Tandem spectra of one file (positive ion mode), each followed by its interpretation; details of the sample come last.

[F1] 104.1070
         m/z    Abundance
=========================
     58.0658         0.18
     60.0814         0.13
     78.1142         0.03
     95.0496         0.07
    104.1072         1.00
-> Precursor loses C2H6O to 58.0658. Fragments: 60.0814 C3H10N+, 58.0658 C3H8N+. [M]+ of C5H14NO; best candidate, uncertain: Choline, C[N+](C)(C)CCO. It comes off at 10.5 min.
Structure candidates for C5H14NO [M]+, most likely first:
  Choline, C[N+](C)(C)CCO, p=0.50
  other, p=0.50

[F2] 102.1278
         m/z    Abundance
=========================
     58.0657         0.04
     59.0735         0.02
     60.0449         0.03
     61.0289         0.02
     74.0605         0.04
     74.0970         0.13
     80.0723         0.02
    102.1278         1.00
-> Precursor loses C2H4 to 74.0970. [M+H]+ of C6H15N, probably Triethylamine, CCN(CC)CC. Likely class: Organonitrogen compounds. This scan alone may not settle the call. It comes off at 10.5 min.
Structure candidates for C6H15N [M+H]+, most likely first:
  Triethylamine, CCN(CC)CC, p=0.76
  other, p=0.24

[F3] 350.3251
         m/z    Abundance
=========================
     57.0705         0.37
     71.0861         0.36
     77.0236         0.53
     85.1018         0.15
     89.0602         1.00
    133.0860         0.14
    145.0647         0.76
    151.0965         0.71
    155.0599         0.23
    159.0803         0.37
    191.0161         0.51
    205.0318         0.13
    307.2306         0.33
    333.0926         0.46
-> Fragments: 151.0965 C6H15O4+, 77.0236 C2H5O3+. [M+NH4]+ of C19H40O4; a weak lead is 2-[2-(2-tridecoxyethoxy)ethoxy]ethanol, CCCCCCCCCCCCCOCCOCCOCCO or something close to it. It comes off at 10.5 min.

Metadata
Listed for the study as a whole: Bacteria, Fungi
MS platform: Q Exactive Plus
Study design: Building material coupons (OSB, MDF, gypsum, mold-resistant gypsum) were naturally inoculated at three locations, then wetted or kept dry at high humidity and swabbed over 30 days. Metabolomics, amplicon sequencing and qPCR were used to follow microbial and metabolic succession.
Material: building material coupon swab
Setting: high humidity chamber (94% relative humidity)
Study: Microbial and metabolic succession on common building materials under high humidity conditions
